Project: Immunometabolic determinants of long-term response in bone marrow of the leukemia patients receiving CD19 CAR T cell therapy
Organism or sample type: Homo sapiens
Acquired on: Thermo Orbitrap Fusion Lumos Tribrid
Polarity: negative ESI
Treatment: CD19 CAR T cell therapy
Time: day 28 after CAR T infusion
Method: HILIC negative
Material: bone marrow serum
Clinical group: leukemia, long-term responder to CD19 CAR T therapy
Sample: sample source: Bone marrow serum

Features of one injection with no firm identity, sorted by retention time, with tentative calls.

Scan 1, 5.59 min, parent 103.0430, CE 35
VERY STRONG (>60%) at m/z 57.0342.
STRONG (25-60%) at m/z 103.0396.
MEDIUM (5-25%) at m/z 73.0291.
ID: Unassigned.

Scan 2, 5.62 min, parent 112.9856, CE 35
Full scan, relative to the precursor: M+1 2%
VERY STRONG (>60%) at m/z 68.9953 [CF3- loss of CO2].
ID: Likely Trifluoroacetic acid, O=C(O)C(F)(F)F (C2HF3O2, [M-H]-). Likely class: Carboxylic acids and derivatives. Confidence 0.76.
Possible structures for C2HF3O2 [M-H]- (probability): Trifluoroacetic acid, O=C(O)C(F)(F)F: 0.76; none of these: 0.24

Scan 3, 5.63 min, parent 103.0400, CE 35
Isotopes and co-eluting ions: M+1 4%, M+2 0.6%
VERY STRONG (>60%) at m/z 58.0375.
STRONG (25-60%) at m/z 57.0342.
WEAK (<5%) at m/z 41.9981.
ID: Ion formula C4H7O3-; adduct and structure open. Some main peaks are unassigned, so the spectrum may be mixed.
